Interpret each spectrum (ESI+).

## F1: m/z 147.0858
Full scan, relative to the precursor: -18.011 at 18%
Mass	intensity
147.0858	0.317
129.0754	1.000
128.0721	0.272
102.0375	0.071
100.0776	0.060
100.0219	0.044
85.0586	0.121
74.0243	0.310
Mass differences fit H2O to 129.0754. Formula: undetermined. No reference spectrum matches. tR 402 s. CE 30.

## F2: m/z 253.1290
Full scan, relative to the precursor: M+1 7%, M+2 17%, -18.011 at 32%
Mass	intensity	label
251.1499	0.098
235.1185	0.498	C11H15N4O2+ loss of H2O
235.0822	0.484
207.0875	0.082	C9H11N4O2+ loss of C2H6O
156.0766	0.158	C6H10N3O2+ loss of C5H7NO
138.0661	0.090	C6H8N3O+
116.0707	0.160	C5H10NO2+
116.0642	0.103
115.0607	0.222
114.0575	0.285
110.0715	1.000	C5H8N3+
104.1169	0.107
72.0815	0.099	C4H10N+
70.0658	0.074	C4H8N+
Best ion formula, uncertain: C11H17N4O3+. Class: Carboxylic acids and derivatives. (p = 0.52). tR 397 s. CE 30.
Ranked candidates for C11H16N4O3 [M+H]+: Histidylproline, NC(Cc1c[nH]cn1)C(=O)N1CCCC1C(=O)O, p=0.42; none of these, p=0.58

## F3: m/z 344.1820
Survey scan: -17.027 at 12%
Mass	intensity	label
239.0590	0.096
215.0846	0.136
214.0634	0.191	C13H10O3+•
212.1027	0.593	C9H14N3O3+
201.1231	0.512	C9H17N2O3+
166.0974	0.184	C8H12N3O+
130.0863	0.180	C6H12NO2+
129.1022	0.731	C6H13N2O+
116.0708	1.000	C5H10NO2+
100.0760	0.120	C5H10NO+
86.0969	0.201	C5H12N+
84.0813	0.155	C5H10N+
72.0815	0.167	C4H10N+
70.0659	0.287	C4H8N+
[M+H]+ of C15H25N3O6; a weak lead is Glu-Val-Pro, CC(C)C(NC(=O)C(N)CCC(=O)O)C(=O)N1CCCC1C(=O)O or something close to it. Class: Carboxylic acids and derivatives. (p = 0.50). tR 394 s. CE 30.
Ranked candidates for C15H25N3O6 [M+H]+: Glu-Val-Pro, CC(C)C(NC(=O)C(N)CCC(=O)O)C(=O)N1CCCC1C(=O)O, p=0.19; none of these, p=0.81

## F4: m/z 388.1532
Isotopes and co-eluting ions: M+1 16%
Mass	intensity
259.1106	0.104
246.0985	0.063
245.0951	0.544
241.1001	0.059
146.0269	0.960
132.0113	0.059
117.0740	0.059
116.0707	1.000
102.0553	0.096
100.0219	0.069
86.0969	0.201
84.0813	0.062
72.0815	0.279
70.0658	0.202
Mass differences fit C5H7NO3 to 259.1106. Fragments with one fitting formula: 116.0707 C5H10NO2+, 102.0553 C4H8NO2+, 86.0969 C5H12N+, 84.0813 C5H10N+, 72.0815 C4H10N+, 70.0658 C4H8N+. Tentative formulas, best first: C16H26N3O6S+, score 0.46. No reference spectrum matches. tR 399 s. CE 30.

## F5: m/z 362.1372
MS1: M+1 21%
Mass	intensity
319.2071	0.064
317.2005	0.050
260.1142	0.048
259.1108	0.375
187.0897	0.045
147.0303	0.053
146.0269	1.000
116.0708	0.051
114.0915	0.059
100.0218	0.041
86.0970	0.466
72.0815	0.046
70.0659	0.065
Fragments with one fitting formula: 116.0708 C5H10NO2+, 114.0915 C6H12NO+, 86.0970 C5H12N+, 70.0659 C4H8N+. Tentative formulas, best first: C14H24N3O6S+, score 0.40. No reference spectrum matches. tR 392 s. CE 30.

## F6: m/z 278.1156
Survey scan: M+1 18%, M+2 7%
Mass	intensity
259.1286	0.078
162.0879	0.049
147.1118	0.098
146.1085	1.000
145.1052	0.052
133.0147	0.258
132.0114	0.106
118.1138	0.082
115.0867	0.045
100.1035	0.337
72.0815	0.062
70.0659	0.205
Fragments with one fitting formula: 72.0815 C4H10N+, 70.0659 C4H8N+. Formula: undetermined. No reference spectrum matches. tR 393 s. CE 30.

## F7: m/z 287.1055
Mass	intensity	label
259.1108	0.051	C11H19N2O3S+ loss of CO
259.0919	0.071
188.0478	0.080
151.9833	0.056
146.0269	1.000	C5H8NO2S+
145.0783	0.074
142.0862	0.055	C7H12NO2+
129.1022	0.079	C6H13N2O+
114.0915	0.044	C6H12NO+
101.0600	0.054	C5H9O2+
100.0218	0.052	C4H6NS+
86.0969	0.232	C5H12N+
84.0813	0.063	C5H10N+
70.0658	0.055	C4H8N+
Best ion formula, uncertain: C12H19N2O4S+. Class: Carboxylic acids and derivatives. (p = 0.60). tR 396 s. CE 30.

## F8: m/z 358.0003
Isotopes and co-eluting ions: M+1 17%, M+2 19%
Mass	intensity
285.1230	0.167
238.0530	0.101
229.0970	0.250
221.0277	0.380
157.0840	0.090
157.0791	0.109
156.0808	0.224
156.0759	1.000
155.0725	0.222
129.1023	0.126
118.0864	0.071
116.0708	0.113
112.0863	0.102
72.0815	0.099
Fragments with one fitting formula: 156.0808 C11H10N+, 129.1023 C6H13N2O+, 118.0864 C5H12NO2+, 116.0708 C5H10NO2+, 72.0815 C4H10N+. Formula: undetermined. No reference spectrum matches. tR 394 s. CE 30.

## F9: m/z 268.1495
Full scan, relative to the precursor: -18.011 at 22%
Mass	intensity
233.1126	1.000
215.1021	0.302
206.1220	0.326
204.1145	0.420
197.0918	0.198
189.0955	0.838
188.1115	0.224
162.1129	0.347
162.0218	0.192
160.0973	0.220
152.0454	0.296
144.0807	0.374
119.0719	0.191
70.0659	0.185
Mass differences fit H2O + NH3 to 233.1126. Fragments with one fitting formula: 162.1129 C7H16NO3+, 160.0973 C7H14NO3+, 70.0659 C4H8N+. Formula: undetermined. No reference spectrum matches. tR 395 s. CE 30.

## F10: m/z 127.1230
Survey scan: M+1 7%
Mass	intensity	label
127.1230	0.141	C7H15N2+ (precursor)
109.0511	0.051
100.0760	0.070
85.0847	0.055
84.0813	1.000	C5H10N+ loss of C2H5N
82.0657	0.273	C5H8N+ loss of C2H7N
81.0453	0.046
58.0660	0.069	C3H8N+ loss of C4H7N
Best ion formula, uncertain: C7H15N2+. This ion alone may not settle the call. (p = 0.78). tR 397 s. CE 30.

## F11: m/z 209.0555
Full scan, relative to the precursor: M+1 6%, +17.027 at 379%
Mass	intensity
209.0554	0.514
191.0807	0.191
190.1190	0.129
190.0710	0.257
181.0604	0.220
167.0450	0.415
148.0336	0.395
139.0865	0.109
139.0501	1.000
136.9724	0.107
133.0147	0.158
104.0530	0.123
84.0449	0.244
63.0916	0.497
Ion formula C9H9N2O4+; adduct and structure open. This scan alone may not settle the call. tR 395 s. CE 30.

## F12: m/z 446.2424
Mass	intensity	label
446.2426	0.254	C19H36N5O5S+ (precursor)
166.0804	1.000	C10H14S+•
165.0963	0.388
148.0698	0.551
147.0762	0.449	C5H11N2O3+
136.1062	0.299
135.0665	0.612	C6H7N4+
130.0862	0.350	C6H12NO2+
130.0498	0.419	C5H8NO3+
119.0718	0.364
116.0707	0.362	C5H10NO2+
102.0552	0.512	C4H8NO2+
89.0980	0.235
72.0815	0.273	C4H10N+
Best ion formula, uncertain: C19H36N5O5S+. This spectrum alone may not be enough to confirm it. (p = 0.80) The spectrum may be mixed. tR 399 s. CE 30.
Ranked candidates for C19H35N5O5S [M+H]+: CSCCC(N)C(=O)NC(C)C(=O)N1CCCC1C(=O)NC(CCCCN)C(=O)O (in silico), p=0.17; none of these, p=0.83

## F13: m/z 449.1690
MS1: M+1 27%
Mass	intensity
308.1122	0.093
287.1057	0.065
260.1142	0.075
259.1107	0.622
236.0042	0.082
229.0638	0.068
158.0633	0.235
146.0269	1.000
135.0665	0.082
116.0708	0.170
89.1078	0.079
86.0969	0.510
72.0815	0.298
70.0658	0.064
Fragments with one fitting formula: 135.0665 C6H7N4+, 116.0708 C5H10NO2+, 89.1078 C4H13N2+, 86.0969 C5H12N+, 72.0815 C4H10N+, 70.0658 C4H8N+. Tentative formulas, best first: C17H29N4O8S+, score 0.09. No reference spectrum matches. tR 396 s. CE 30.

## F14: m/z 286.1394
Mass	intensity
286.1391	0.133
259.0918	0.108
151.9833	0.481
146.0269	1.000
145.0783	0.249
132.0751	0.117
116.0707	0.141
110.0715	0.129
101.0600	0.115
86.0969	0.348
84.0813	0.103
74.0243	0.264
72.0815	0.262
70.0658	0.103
Fragments with one fitting formula: 116.0707 C5H10NO2+, 110.0715 C5H8N3+, 101.0600 C5H9O2+, 86.0969 C5H12N+, 84.0813 C5H10N+, 74.0243 C2H4NO2+, 72.0815 C4H10N+, 70.0658 C4H8N+. Formula: undetermined. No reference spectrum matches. The spectrum may be mixed. tR 403 s. CE 30.

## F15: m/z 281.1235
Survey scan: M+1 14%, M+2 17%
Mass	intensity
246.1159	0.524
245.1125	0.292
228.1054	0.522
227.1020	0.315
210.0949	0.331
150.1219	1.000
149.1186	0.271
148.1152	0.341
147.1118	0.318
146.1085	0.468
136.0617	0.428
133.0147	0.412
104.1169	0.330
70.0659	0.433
Fragments with one fitting formula: 136.0617 C5H6N5+, 70.0659 C4H8N+. Formula: undetermined. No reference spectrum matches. tR 403 s. CE 30.

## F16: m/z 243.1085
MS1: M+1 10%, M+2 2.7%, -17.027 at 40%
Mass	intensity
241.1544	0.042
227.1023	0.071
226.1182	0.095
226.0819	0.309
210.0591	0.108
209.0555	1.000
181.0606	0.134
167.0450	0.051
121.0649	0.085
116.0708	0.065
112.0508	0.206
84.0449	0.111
Ion formula C9H15N4O4+; adduct and structure open. Some main peaks are unassigned, so the spectrum may be mixed. tR 395 s. CE 30.

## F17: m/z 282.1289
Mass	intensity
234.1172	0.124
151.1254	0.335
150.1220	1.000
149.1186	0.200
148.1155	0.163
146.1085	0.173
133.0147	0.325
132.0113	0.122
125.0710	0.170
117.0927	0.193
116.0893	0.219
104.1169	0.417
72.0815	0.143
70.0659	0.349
Fragments with one fitting formula: 125.0710 C6H9N2O+, 72.0815 C4H10N+, 70.0659 C4H8N+. Formula: undetermined. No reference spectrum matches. tR 391 s. CE 30.

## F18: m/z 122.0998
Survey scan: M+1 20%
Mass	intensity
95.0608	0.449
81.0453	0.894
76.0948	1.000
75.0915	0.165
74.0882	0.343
Mass differences fit CH2O2 to 76.0948. Formula: undetermined. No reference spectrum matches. tR 401 s. CE 30.

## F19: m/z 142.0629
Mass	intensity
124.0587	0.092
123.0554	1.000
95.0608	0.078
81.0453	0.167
Best ion formula, uncertain: C8H9NNa+. This ion alone may not settle the call. Some main peaks are unassigned, so the spectrum may be mixed. The spectrum may be mixed. tR 406 s. CE 30.

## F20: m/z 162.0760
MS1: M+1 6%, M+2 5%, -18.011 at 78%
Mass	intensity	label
160.1331	1.000
160.0968	0.300
144.0655	0.338	C6H10NO3+ loss of H2O
120.0656	0.600	C4H10NO3+ loss of C2H2O
116.0708	0.634	C5H10NO2+ loss of CH2O2
116.0167	0.447
102.0553	0.692	C4H8NO2+ loss of C2H4O2
101.0601	0.221	C5H9O2+ loss of CH3NO2
98.0604	0.204	C5H8NO+ loss of CH2O2 + H2O
84.0813	0.163	C5H10N+ loss of CH2O4
76.0949	0.296
74.0882	0.257
74.0607	0.357	C3H8NO+ loss of C3H4O3
60.0816	0.165	C3H10N+
Likely formula C6H11NO4 ([M+H]+, ion C6H12NO4+). Class: Carboxylic acids and derivatives. (p = 0.99). tR 392 s. CE 30.

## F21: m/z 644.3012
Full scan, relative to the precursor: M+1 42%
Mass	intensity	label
430.1718	0.080	C20H24N5O6+
413.1446	0.109
399.1656	0.112
285.1422	0.086
284.1388	0.506	C16H18N3O2+
257.1473	0.115
256.1440	0.819	C15H18N3O+
244.0924	0.373	C9H14N3O5+
228.1341	0.083	C10H18N3O3+
159.0915	0.296	C10H11N2+
133.0609	0.138	C4H9N2O3+
125.0710	0.739	C6H9N2O+
72.0815	0.130	C4H10N+
70.0658	1.000	C4H8N+
Likely formula C30H41N7O9 ([M+H]+, ion C30H42N7O9+). (p = 0.87). tR 398 s. CE 30.
Ranked candidates for C30H41N7O9 [M+H]+: CC(C)C(NC(=O)C(CCC(N)=O)NC(=O)C(CC(=O)O)NC(=O)C(Cc1c[nH]c2ccccc12)NC(=O)C1CCCN1)C(=O)O (in silico), p=0.19; none of these, p=0.81

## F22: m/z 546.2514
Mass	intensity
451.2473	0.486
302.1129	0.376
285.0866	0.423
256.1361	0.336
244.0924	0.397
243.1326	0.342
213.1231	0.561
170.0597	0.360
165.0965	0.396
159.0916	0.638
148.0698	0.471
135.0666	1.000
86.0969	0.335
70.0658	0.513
Fragments with one fitting formula: 159.0916 C10H11N2+, 135.0666 C6H7N4+, 86.0969 C5H12N+, 70.0658 C4H8N+. Formula: undetermined. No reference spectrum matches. tR 403 s. CE 30.

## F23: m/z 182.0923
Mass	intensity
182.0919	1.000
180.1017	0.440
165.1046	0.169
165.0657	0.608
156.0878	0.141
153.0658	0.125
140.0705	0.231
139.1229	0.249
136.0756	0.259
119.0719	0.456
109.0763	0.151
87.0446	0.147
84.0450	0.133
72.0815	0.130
Ion formula C8H12N3O2+; adduct and structure open. The spectrum may be mixed. tR 391 s. CE 30.

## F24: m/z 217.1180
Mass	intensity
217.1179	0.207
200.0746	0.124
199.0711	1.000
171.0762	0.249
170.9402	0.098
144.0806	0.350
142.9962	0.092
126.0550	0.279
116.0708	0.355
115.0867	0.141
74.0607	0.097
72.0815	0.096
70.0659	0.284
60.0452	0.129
Best ion formula, uncertain: C9H17N2O4+. The spectrum may be mixed. tR 394 s. CE 30.

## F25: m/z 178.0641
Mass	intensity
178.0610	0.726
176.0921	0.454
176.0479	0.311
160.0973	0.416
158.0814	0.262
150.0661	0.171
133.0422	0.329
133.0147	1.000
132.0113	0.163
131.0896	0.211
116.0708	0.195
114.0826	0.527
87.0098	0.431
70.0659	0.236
Mass differences fit CH3NO to 133.0422. Fragments with one fitting formula: 116.0708 C5H10NO2+. Formula: undetermined. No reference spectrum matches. The spectrum may be mixed. tR 395 s. CE 30.

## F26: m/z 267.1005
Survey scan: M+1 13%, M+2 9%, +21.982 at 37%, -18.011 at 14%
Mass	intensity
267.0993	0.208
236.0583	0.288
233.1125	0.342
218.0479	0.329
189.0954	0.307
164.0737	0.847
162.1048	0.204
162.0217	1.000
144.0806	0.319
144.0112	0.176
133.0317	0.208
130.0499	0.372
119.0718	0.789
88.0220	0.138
Mass differences fit CH5N to 236.0583, H2S to 233.1125. Fragments with one fitting formula: 144.0806 C10H10N+, 130.0499 C5H8NO3+. Formula: undetermined. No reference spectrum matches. tR 399 s. CE 30.

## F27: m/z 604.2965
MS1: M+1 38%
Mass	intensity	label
360.1910	0.227	C19H26N3O4+
326.1703	0.356	C15H24N3O5+
261.1230	0.838	C14H17N2O3+
259.1106	0.138	C17H13N3+•
233.1282	0.550	C13H17N2O2+
227.1024	0.570	C10H15N2O4+
213.1233	0.133	C10H17N2O3+
197.1283	0.262	C10H17N2O2+
169.1334	0.446	C9H17N2O+
136.0756	0.422	C8H10NO+
116.0708	0.349	C5H10NO2+
86.0970	0.142	C5H12N+
72.0815	0.853	C4H10N+
70.0659	1.000	C4H8N+
[M+H]+ of C29H41N5O9; a weak lead is beta-casochemotide-1, CC(C)C(NC(=O)C1CCCN1C(=O)C(N)Cc1ccc(O)cc1)C(=O)NC(CCC(=O)O)C(=O)N1CCCC1C(=O)O or something close to it. (p = 0.53). tR 390 s. CE 30.
Ranked candidates for C29H41N5O9 [M+H]+: beta-casochemotide-1, CC(C)C(NC(=O)C1CCCN1C(=O)C(N)Cc1ccc(O)cc1)C(=O)NC(CCC(=O)O)C(=O)N1CCCC1C(=O)O, p=0.44; none of these, p=0.56

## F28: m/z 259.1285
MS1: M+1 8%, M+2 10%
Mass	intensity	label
259.1285	1.000	C11H19N2O5+ (precursor)
232.0714	0.247
223.1074	0.327	C11H15N2O3+ loss of 2 H2O
213.1231	0.506	C10H17N2O3+ loss of CH2O2
212.0785	0.315
211.0751	0.742
178.0861	0.234	C10H12NO2+ loss of CH7NO3
147.1127	0.694	C6H15N2O2+
146.0269	0.254
130.0863	0.231	C6H12NO2+
115.0868	0.635	C5H11N2O+
86.0970	0.540	C5H12N+
84.0813	0.478	C5H10N+
70.0659	0.267	C4H8N+
Likely formula C11H18N2O5 ([M+H]+, ion C11H19N2O5+). Class: Carboxylic acids and derivatives. (p = 0.81). tR 392 s. CE 30.

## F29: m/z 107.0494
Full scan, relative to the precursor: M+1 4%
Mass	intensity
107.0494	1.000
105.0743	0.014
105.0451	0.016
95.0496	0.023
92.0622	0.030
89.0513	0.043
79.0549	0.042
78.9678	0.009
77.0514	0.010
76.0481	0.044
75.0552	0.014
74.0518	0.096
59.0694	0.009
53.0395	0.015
Ion formula C7H7O+; adduct and structure open. Possibly formed in the source. tR 391 s. CE 30.

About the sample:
Organism: Mus musculus gut microbiota
MS platform: Thermo Q Exactive Orbitrap
Time: 24 h
Dose: 4 g/L
Material: culture medium of fecal microbiota
Method: HILIC positive mode
Treatment: 13C-inulin
Sample: chromatography: HILIC; SeQuant ZIC-HILIC (150 x 2.1mm, 5um)
Data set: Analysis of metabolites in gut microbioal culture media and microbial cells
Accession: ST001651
